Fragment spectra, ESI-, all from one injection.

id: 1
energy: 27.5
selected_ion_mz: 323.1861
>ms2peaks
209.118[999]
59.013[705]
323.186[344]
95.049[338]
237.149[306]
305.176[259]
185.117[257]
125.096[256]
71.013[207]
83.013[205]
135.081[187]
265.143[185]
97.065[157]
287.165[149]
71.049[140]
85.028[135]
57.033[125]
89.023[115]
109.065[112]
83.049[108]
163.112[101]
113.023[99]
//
C18H27O5-; most likely C18H28O5 as [M-H]-. No structure assigned.

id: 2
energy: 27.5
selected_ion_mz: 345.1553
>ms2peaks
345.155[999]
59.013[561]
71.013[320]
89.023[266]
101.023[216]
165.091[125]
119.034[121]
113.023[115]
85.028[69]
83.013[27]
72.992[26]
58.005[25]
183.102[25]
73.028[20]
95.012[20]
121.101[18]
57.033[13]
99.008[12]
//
Ion formula probably C16H25O8-. This spectrum alone may not be enough to confirm it.

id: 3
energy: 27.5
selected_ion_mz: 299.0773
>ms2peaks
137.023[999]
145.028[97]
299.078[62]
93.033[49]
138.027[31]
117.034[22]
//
Formula candidates: C14H11N4O4-, score 0.08. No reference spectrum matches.

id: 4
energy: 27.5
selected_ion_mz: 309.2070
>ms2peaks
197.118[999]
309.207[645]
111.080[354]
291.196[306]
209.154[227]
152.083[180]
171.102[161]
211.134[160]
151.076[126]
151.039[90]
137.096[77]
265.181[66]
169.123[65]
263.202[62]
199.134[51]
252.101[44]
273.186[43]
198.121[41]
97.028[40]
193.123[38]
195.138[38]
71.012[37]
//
Mass differences fit H2O to 291.196. No confident formula. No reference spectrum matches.

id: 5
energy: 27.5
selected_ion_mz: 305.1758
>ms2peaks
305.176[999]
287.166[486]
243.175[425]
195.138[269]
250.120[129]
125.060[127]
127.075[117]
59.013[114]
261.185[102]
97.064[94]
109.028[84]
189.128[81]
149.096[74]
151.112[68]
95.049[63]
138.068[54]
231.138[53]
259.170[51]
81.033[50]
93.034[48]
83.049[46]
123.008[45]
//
Mass differences fit H2O to 287.166, CH2O2 to 259.170. No confident formula. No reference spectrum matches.

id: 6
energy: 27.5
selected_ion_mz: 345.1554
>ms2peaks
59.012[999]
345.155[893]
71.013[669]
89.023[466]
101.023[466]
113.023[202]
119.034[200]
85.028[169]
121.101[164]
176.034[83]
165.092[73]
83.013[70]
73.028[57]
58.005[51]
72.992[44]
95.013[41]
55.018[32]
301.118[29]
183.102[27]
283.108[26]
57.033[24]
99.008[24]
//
Ion formula probably C16H25O8-. This spectrum alone may not be enough to confirm it.

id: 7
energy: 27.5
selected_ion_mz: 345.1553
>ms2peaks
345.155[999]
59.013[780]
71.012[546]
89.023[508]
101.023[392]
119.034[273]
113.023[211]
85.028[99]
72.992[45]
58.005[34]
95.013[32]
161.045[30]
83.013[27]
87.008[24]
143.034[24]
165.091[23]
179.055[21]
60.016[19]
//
Ion formula probably C16H25O8-. This spectrum alone may not be enough to confirm it.

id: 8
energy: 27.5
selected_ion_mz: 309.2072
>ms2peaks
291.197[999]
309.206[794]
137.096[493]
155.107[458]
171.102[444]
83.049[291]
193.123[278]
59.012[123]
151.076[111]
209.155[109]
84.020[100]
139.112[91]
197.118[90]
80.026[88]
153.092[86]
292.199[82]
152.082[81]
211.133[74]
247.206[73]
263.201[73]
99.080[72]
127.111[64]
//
Mass differences fit H2O to 291.197. Fragments with one fitting formula: 80.026 C3H2N3-. No confident formula. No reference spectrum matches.

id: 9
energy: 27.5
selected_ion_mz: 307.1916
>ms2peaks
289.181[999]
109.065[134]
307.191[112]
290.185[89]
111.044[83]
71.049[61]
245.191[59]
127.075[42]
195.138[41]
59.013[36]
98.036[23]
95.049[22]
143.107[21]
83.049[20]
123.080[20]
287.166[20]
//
Mass differences fit H2O to 289.181. Formula candidates: C18H27O4-, score 0.86. If right, neutral C18H28O4, [M-H]-. Assuming C18H27O4-: main product ions: 289.181 C18H25O3-, 245.191 C17H25O-, 195.138 C12H19O2-. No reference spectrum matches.

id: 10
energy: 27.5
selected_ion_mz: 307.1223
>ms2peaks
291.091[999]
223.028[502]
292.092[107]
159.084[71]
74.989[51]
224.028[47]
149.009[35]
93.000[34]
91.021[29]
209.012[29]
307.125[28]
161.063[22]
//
Formula candidates: C13H23O6S-, score 0.09. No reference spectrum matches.

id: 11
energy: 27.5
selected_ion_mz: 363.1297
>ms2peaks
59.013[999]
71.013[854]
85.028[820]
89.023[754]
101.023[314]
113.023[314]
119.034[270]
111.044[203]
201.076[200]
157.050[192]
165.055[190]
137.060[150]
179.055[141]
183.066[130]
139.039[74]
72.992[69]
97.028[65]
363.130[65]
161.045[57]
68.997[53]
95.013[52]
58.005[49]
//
Mass differences fit C6H10O5 to 201.076, C6H12O6 to 183.066. No confident formula. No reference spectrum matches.

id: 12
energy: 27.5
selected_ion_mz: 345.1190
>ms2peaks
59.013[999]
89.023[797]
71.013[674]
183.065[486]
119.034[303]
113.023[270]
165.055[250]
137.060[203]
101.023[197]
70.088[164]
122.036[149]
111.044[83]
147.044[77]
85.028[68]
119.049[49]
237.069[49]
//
Mass differences fit C6H12O6 to 165.055. Fragments with one fitting formula: 122.036 C5H4N3O-. No confident formula. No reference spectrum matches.

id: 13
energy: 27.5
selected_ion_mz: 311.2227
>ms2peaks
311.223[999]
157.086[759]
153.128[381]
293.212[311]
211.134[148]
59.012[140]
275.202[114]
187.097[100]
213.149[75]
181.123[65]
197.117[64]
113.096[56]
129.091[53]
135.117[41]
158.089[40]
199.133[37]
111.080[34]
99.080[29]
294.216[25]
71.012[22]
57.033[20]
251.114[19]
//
Ion formula C18H31O4-; adduct and structure open.

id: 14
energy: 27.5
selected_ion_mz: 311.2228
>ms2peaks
311.223[999] "C18H31O4- precursor"
293.212[246] "C18H29O3- (loss of H2O)"
211.133[229] "C12H19O3- (loss of C6H12O)"
197.117[120] "C11H17O3- (loss of C7H14O)"
171.102[110]
129.091[68]
193.123[56] "C12H17O2- (loss of C6H14O2)"
199.133[52] "C11H19O3- (loss of C7H12O)"
181.123[50] "C11H17O2- (loss of C7H14O2)"
59.012[48]
99.080[34]
113.096[34]
139.112[31]
169.122[31]
183.138[29]
275.202[26] "C18H27O2- (loss of 2 H2O)"
83.049[22]
294.215[22]
57.033[21]
209.118[18] "C12H17O3- (loss of C6H14O)"
125.096[15]
97.028[14]
//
Ion formula probably C18H31O4-. This spectrum alone may not be enough to confirm it.

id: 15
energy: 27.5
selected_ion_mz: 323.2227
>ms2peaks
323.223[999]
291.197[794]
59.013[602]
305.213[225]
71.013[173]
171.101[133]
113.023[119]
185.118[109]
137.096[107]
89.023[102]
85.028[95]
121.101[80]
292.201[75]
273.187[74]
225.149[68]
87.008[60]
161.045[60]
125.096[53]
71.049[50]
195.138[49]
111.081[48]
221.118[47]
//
Mass differences fit H2O to 305.213, CH4O to 291.197. No confident formula. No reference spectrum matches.

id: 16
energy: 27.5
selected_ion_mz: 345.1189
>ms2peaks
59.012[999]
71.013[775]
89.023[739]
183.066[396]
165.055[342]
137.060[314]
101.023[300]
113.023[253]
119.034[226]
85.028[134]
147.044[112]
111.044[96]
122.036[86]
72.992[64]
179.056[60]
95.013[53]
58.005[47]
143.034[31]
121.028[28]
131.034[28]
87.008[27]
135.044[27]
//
Mass differences fit C6H10O5 to 183.066. Fragments with one fitting formula: 122.036 C5H4N3O-. No confident formula. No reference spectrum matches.

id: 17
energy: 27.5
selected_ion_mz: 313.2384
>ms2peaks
313.238[999] "C18H33O4- precursor"
251.238[684] "C17H31O- (loss of CH2O3)"
295.228[279] "C18H31O3- (loss of H2O)"
252.241[63]
185.006[34]
296.232[23]
59.012[22]
71.012[18]
89.023[14]
//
A weak lead: FA 18:1;O2, C18H34O4, [M-H]-.

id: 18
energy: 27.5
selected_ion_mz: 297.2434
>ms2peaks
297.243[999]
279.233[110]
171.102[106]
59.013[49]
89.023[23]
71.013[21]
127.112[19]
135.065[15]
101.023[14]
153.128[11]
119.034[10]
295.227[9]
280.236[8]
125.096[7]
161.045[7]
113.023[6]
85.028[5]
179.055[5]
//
Ion formula probably C18H33O3-. This spectrum alone may not be enough to confirm it.

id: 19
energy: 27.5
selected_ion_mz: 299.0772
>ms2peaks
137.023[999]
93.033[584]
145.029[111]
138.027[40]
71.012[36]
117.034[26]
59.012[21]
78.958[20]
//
Formula candidates: C14H11N4O4-, score 0.08. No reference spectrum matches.

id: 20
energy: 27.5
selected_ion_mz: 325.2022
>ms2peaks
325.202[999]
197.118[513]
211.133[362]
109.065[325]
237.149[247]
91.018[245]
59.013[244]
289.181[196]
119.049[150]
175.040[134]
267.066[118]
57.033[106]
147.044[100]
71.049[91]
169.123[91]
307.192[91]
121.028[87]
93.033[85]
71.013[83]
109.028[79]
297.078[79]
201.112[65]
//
Mass differences fit H2O to 307.192, 2 H2O to 289.181. Fragments with one fitting formula: 169.123 C10H17O2-. No confident formula. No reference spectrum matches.

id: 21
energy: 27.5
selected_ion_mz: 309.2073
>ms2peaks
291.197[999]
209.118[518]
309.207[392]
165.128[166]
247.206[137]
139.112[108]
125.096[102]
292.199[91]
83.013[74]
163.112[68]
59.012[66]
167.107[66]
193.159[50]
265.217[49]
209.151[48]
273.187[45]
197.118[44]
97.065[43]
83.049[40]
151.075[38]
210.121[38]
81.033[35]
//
Mass differences fit H2O to 291.197. Formula candidates: C18H29O4-, score 0.92. Assuming C18H29O4-: main product ions: 291.197 C18H27O3-, 265.217 C17H29O2-, 247.206 C17H27O-, 209.118 C12H17O3-, 197.118 C11H17O3-, 193.159 C13H21O-, 167.107 C10H15O2-, 165.128 C11H17O-, 163.112 C11H15O-, 139.112 C9H15O-. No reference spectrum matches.

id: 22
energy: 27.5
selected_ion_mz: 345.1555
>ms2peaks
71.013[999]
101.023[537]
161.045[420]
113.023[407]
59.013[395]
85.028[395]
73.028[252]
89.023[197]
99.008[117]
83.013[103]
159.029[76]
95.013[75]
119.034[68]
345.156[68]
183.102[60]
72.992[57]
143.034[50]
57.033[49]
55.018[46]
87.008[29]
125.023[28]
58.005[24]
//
Ion formula probably C16H25O8-. This spectrum alone may not be enough to confirm it.

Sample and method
Source given for the study: Catalpa ovata
Acquired on: Q Exactive
Data set: Reference metabolome of Catalpa ovata, several tissues, redundant spectra removed
